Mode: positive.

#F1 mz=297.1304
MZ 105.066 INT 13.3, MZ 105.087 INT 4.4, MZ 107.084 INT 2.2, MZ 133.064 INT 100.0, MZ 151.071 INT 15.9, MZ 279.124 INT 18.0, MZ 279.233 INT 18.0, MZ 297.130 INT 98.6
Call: Tentative formulas, best first: C11H17N6O4+ (66% of fragment height); C10H21N2O8+ (59% of fragment height). Top candidate: [M+H]+ of C11H16N6O4. If C11H17N6O4+: peaks explained: 151.071 C4H11N2O4+, 105.066 C3H9N2O2+. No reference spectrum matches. tR 0.6 min.

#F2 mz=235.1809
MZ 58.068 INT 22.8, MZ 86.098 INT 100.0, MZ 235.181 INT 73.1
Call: C14H23N2O+; most likely C14H22N2O as [M+H]+. No structure assigned. Some main peaks are unassigned, so the spectrum may be mixed. tR 0.7 min.

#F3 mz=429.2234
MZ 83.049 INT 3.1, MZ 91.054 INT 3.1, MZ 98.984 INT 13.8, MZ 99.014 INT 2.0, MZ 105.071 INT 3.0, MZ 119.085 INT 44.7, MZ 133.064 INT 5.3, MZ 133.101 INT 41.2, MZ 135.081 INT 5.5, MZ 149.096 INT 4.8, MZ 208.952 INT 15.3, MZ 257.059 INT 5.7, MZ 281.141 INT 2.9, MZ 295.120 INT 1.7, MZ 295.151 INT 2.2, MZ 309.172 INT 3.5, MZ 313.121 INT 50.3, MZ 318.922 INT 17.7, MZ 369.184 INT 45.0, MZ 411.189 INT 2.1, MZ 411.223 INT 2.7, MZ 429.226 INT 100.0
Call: Fragments with one fitting formula: 135.081 C9H11O+, 133.101 C10H13+, 119.085 C9H11+, 91.054 C7H7+, 83.049 C5H7O+. No formula scored well. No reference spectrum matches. tR 0.8 min.

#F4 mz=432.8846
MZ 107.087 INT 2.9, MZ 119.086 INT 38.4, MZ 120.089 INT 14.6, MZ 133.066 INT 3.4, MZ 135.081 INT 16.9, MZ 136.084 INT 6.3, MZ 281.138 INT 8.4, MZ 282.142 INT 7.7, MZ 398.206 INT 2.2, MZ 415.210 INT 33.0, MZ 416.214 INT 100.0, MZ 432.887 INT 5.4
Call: Likely inorganic or metal-containing ion. This scan alone may not settle the call. tR 0.8 min.

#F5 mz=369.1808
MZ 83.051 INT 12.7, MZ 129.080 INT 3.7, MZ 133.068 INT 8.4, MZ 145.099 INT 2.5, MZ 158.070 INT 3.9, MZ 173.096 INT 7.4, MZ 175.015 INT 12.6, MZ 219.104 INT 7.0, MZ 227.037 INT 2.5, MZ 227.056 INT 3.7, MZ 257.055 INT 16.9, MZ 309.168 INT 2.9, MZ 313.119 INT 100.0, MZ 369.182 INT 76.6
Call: Best ion formula, uncertain: C21H25N2O4+. tR 0.8 min.
Peaks: m/z 369.182 C21H25N2O4+ (precursor); m/z 313.119 C17H17N2O4+ loss of C4H8; m/z 257.055 C13H9N2O4+; m/z 173.096 C12H13O+

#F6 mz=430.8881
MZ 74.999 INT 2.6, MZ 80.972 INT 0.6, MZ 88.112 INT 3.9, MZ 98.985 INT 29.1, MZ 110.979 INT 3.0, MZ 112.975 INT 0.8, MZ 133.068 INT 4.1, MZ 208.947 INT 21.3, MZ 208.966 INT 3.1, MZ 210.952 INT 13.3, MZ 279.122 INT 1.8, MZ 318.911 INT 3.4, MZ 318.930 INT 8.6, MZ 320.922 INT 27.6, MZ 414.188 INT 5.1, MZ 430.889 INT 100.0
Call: Likely inorganic or metal-containing ion. tR 0.9 min.

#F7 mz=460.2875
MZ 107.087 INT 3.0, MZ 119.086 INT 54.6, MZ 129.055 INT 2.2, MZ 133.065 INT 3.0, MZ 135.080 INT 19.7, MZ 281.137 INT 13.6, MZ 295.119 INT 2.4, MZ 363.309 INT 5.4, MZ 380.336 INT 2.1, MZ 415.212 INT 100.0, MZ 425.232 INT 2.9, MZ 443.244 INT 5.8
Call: Fragments with one fitting formula: 119.086 C9H11+. Tentative formulas, best first: C30H38NO3+ (65% of fragment height). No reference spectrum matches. tR 0.9 min.

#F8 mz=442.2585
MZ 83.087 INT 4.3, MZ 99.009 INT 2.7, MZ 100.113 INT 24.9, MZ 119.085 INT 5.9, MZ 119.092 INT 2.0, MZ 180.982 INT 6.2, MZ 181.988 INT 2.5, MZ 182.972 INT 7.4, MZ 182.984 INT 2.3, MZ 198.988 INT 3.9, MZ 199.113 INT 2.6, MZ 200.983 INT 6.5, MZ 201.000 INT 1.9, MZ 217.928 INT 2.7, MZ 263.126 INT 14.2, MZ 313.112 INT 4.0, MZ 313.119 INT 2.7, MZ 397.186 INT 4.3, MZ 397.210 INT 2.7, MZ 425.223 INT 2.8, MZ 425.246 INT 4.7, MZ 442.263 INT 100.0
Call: Fragments with one fitting formula: 119.085 C9H11+, 100.113 C6H14N+. No formula scored well. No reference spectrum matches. tR 1.0 min.

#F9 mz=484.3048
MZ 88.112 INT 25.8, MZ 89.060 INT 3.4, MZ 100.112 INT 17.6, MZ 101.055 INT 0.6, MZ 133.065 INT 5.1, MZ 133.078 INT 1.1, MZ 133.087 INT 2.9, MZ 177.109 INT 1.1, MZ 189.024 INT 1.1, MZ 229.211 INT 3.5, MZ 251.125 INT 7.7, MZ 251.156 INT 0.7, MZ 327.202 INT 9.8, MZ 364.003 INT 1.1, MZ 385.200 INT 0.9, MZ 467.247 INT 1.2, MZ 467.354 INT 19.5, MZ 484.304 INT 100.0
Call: Fragments with one fitting formula: 100.112 C6H14N+, 89.060 C4H9O2+, 88.112 C5H14N+. No formula scored well. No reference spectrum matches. tR 1.0 min.

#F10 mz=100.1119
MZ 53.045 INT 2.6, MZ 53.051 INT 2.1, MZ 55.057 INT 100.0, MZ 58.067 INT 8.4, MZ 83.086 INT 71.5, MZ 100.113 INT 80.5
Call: Composition C6H14N+; not identified further. This scan alone may not settle the call. tR 1.0 min.

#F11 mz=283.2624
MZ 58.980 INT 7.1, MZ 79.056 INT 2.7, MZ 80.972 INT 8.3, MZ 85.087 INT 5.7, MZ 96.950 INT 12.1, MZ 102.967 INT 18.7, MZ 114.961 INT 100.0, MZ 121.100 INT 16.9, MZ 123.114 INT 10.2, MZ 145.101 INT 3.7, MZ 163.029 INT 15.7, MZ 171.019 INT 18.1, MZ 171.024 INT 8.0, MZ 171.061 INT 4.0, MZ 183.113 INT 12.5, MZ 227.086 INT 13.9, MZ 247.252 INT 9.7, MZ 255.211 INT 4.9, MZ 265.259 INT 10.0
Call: Best ion formula, uncertain: C18H35O2+. This scan alone may not settle the call. tR 1.0 min.

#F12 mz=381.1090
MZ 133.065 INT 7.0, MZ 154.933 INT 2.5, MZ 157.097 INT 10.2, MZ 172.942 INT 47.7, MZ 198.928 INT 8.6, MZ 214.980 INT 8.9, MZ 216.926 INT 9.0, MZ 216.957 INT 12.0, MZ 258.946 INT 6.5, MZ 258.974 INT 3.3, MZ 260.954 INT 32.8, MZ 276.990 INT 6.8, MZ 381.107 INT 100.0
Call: Best ion formula, uncertain: C20H22KO5+. Another ion of the same compound would help confirm this. tR 1.0 min.

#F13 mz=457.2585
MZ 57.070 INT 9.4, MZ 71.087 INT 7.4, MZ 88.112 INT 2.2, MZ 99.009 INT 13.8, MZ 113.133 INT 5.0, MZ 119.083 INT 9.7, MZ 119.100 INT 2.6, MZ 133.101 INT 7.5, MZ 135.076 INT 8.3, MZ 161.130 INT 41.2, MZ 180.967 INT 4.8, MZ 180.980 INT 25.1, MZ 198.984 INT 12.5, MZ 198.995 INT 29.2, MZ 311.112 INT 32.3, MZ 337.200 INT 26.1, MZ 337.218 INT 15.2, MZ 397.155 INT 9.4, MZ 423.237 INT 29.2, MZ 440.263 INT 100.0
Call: Fragments with one fitting formula: 133.101 C10H13+, 113.133 C8H17+, 57.070 C4H9+. No formula scored well. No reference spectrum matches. tR 1.0 min.

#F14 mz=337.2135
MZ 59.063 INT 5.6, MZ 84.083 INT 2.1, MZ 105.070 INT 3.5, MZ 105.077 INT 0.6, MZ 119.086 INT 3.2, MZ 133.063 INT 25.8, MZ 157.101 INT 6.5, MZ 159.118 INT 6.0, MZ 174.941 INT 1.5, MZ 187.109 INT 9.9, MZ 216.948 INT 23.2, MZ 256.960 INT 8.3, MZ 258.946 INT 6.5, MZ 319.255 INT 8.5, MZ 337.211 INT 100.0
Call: Best ion formula, uncertain: C18H34KO3+. Another ion of the same compound would help confirm this. tR 1.1 min.

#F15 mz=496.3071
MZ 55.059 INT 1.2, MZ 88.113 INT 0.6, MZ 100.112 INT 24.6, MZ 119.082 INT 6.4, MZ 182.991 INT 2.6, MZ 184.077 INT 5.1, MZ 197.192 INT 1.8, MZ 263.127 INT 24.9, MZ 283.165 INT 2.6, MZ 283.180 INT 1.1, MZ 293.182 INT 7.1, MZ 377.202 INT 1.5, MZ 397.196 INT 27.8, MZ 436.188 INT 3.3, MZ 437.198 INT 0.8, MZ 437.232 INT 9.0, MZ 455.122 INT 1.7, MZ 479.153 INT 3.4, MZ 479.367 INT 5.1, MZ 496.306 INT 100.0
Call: Neutral losses: C3H9N to 437.232. Fragments with one fitting formula: 119.082 C4H11N2O2+, 100.112 C6H14N+. No formula scored well. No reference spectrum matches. tR 1.1 min.

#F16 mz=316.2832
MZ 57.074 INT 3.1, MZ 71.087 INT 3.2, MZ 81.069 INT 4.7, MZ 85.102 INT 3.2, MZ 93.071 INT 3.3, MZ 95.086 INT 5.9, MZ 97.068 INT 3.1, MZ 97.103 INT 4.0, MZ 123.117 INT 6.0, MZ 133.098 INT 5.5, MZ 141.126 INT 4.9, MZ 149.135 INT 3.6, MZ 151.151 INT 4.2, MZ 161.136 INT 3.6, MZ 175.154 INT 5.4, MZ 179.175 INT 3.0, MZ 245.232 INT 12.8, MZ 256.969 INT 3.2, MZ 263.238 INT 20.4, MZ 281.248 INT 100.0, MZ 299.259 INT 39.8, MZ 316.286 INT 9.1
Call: Tentative formulas, best first: C18H38NO3+ (49% of fragment height). If C18H38NO3+: fragment formulas: 299.259 C18H35O3+, 281.248 C18H33O2+, 263.238 C18H31O+, 123.117 C9H15+, 95.086 C7H11+, 81.069 C6H9+. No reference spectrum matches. tR 1.1 min.

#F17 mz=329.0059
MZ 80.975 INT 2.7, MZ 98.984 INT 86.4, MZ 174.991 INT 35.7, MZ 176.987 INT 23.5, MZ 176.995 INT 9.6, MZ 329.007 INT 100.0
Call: Best ion formula, uncertain: C9H19Cl3O4P+. What was isolated is the M+2 isotope of that ion. tR 1.1 min.

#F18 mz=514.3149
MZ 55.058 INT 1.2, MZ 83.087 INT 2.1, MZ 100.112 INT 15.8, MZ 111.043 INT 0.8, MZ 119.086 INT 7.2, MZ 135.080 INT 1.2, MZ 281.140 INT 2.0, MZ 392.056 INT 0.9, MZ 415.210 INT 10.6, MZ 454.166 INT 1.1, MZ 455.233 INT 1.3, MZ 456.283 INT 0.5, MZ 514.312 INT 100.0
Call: Fragments with one fitting formula: 119.086 C9H11+, 100.112 C6H14N+. Tentative formulas, best first: C30H44NO6+ (63% of fragment height). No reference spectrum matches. tR 1.1 min.

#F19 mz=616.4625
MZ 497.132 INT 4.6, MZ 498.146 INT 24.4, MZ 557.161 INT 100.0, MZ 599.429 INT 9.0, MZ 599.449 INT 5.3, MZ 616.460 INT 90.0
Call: Composition C30H66NO11+; not identified further. This scan alone may not settle the call. tR 1.1 min.

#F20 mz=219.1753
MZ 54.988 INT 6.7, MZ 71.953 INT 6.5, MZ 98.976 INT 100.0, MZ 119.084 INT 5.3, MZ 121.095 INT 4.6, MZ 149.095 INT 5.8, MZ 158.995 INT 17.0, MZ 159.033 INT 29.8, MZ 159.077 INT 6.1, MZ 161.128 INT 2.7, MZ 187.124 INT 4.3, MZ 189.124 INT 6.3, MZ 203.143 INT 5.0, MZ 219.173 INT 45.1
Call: Best ion formula, uncertain: C15H23O+. This spectrum alone may not be enough to confirm it. Some main peaks are unassigned, so the spectrum may be mixed. tR 1.1 min.

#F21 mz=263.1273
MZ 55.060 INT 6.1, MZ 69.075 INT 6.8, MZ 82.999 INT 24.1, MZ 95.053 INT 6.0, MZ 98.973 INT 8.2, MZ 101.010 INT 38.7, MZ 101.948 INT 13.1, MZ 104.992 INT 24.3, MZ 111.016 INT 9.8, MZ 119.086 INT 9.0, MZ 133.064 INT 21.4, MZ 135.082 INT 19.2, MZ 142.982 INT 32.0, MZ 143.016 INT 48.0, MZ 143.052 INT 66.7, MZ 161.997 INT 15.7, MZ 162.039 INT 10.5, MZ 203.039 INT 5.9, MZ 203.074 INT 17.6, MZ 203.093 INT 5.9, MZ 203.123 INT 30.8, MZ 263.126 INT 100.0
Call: Best ion formula, uncertain: C15H19O4+. This spectrum alone may not be enough to confirm it. Some main peaks are unassigned, so the spectrum may be mixed. tR 1.1 min.

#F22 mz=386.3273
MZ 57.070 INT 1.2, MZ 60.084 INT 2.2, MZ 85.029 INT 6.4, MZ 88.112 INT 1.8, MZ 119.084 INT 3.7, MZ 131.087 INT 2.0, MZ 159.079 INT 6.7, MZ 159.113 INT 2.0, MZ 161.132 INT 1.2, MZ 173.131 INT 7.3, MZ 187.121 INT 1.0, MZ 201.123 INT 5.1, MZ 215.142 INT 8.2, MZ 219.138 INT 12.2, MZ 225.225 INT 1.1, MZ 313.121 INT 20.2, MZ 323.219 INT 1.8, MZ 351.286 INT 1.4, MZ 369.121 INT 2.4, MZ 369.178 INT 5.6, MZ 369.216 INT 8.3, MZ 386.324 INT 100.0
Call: Fragments with one fitting formula: 173.131 C13H17+, 161.132 C12H17+, 119.084 C9H11+, 88.112 C5H14N+, 85.029 C4H5O2+, 57.070 C4H9+. No formula scored well. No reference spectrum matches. tR 1.1 min.

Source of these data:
Organism listed for the study: Homo sapiens
Data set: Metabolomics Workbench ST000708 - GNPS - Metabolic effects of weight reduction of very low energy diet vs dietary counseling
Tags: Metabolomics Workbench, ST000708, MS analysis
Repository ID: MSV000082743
